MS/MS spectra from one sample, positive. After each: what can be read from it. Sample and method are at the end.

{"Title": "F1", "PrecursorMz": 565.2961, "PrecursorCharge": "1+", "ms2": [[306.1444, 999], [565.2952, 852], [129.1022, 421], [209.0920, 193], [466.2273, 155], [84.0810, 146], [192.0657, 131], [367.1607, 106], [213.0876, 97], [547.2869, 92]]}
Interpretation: Tentative composition C24H42N6NaO8+. RT = 111 s.
Peak formulas, by exact mass: 565.2952 = C24H42N6NaO8+ (precursor) | 547.2869 = C24H40N6NaO7+ loss of H2O | 466.2273 = C19H33N5NaO7+ loss of C5H9NO | 367.1607 = C16H23N4O6+ loss of C8H19N2NaO2 | 306.1444 = C15H20N3O4+ | 209.0920 = C10H13N2O3+ | 192.0657 = C10H10NO3+ | 129.1022 = C6H13N2O+ | 84.0810 = C5H10N+

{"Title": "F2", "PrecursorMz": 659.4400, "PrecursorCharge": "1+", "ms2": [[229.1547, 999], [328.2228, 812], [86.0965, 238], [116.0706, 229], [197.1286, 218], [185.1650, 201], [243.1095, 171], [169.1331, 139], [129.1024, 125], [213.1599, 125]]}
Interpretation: Small ions: 129.1024 C6H13N2O+, 116.0706 C5H10NO2+, 86.0965 C5H12N+. RT = 114 s

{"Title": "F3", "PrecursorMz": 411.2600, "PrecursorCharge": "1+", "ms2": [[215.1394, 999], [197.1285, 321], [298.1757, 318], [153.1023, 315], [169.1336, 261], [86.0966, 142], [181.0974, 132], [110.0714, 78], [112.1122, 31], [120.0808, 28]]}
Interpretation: Ion C20H35N4O5+, likely [M+H]+ of C20H34N4O5; structure open. RT = 130 s.
Peak formulas, by exact mass: 298.1757 = C14H24N3O4+ loss of C6H11NO | 215.1394 = C10H19N2O3+ loss of C10H16N2O2 | 197.1285 = C10H17N2O2+ | 181.0974 = C9H13N2O2+ | 169.1336 = C9H17N2O+ | 153.1023 = C8H13N2O+ | 110.0714 = C5H8N3+ | 86.0966 = C5H12N+

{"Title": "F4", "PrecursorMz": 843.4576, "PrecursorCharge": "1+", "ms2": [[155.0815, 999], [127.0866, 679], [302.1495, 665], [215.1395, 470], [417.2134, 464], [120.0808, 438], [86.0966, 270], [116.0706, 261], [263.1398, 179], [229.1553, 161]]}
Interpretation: Tentative composition C41H63N8O11+. RT = 135 s.
Peak formulas, by exact mass: 302.1495 = C16H20N3O3+ | 263.1398 = C14H19N2O3+ | 229.1553 = C11H21N2O3+ | 215.1395 = C10H19N2O3+ | 155.0815 = C7H11N2O2+ | 127.0866 = C6H11N2O+ | 120.0808 = C8H10N+ | 116.0706 = C5H10NO2+ | 86.0966 = C5H12N+

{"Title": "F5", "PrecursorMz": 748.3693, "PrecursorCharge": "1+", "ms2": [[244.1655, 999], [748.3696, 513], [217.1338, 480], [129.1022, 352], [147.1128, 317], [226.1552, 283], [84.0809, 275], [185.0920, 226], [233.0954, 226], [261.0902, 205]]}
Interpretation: [M+H]+ of C35H53N7O9S; probably CSCCC(NC(=O)C(N)CCC(=O)O)C(=O)N1CCCC1C(=O)NC(Cc1ccccc1)C(=O)N1CCCC1C(=O)NC(CCCCN)C(=O)O or a near isomer. Class: Polypeptides. RT = 136 s.
Peak formulas, by exact mass: 748.3696 = C35H54N7O9S+ (precursor) | 244.1655 = C11H22N3O3+ | 226.1552 = C11H20N3O2+ | 217.1338 = C13H17N2O+ | 185.0920 = C8H13N2O3+ | 147.1128 = C6H15N2O2+ | 129.1022 = C6H13N2O+ | 84.0809 = C5H10N+
Ranked candidates for C35H53N7O9S [M+H]+: CSCCC(NC(=O)C(N)CCC(=O)O)C(=O)N1CCCC1C(=O)NC(Cc1ccccc1)C(=O)N1CCCC1C(=O)NC(CCCCN)C(=O)O (78%) | none of these (22%)

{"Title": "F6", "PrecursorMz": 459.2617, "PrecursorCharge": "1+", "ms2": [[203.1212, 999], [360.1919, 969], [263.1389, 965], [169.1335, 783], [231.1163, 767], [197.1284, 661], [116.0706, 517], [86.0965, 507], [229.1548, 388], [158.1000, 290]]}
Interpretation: Ion C24H35N4O5+, likely [M+H]+ of C24H34N4O5; structure open. RT = 151 s.
Peak formulas, by exact mass: 360.1919 = C19H26N3O4+ loss of C5H9NO | 263.1389 = C14H19N2O3+ loss of C10H16N2O2 | 231.1163 = C18H15+ | 229.1548 = C11H21N2O3+ | 197.1284 = C10H17N2O2+ | 169.1335 = C9H17N2O+ | 116.0706 = C5H10NO2+ | 86.0965 = C5H12N+
Ranked candidates for C24H34N4O5 [M+H]+: CC(C)C(N)C(=O)N1CCCC1C(=O)N1CCCC1C(=O)NC(Cc1ccccc1)C(=O)O (in silico) (21%) | none of these (79%)

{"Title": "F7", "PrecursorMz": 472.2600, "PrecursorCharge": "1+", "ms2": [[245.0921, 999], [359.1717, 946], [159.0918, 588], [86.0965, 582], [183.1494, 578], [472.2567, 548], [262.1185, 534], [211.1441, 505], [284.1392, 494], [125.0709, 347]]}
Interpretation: Small ions: 159.0918 C10H11N2+, 125.0709 C6H9N2O+, 86.0965 C5H12N+. Often a marker: 159.0918 (tryptophan immonium), 86.0965 (leucine or isoleucine immonium); isomers are possible. RT = 156 s

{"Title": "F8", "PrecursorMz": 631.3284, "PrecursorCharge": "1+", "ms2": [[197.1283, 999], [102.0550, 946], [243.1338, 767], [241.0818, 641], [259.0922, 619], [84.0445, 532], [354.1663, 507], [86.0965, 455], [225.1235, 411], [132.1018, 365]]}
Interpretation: Ion C27H47N6O11+, likely [M+NH4]+ of C27H43N5O11; structure open. Class: Polypeptides. RT = 168 s.
Peak formulas, by exact mass: 354.1663 = C16H24N3O6+ | 259.0922 = C10H15N2O6+ | 243.1338 = C11H19N2O4+ | 241.0818 = C10H13N2O5+ | 225.1235 = C11H17N2O3+ | 197.1283 = C10H17N2O2+ | 132.1018 = C6H14NO2+ | 102.0550 = C4H8NO2+ | 86.0965 = C5H12N+ | 84.0445 = C4H6NO+

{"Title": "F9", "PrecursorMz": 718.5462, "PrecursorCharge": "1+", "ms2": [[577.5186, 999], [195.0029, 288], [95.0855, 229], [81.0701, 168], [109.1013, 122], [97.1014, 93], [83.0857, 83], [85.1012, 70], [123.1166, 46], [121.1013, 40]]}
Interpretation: Small ions: 109.1013 C8H13+, 97.1014 C7H13+, 95.0855 C7H11+, 85.1012 C6H13+, 83.0857 C6H11+, 81.0701 C6H9+. RT = 330 s

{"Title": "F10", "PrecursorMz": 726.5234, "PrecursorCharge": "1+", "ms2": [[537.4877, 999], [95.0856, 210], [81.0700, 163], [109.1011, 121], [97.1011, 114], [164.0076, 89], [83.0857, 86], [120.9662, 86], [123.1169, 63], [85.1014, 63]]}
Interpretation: Small ions: 123.1169 C9H15+, 109.1011 C8H13+, 97.1011 C7H13+, 95.0856 C7H11+, 85.1014 C6H13+, 83.0857 C6H11+, 81.0700 C6H9+. RT = 337 s

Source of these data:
Organisms in the study include: Pseudomonas, Bacillus
MS platform: Q Exactive
Time: 24 hours
Medium: LB
Study: Pseud Bac timecourse
Accession: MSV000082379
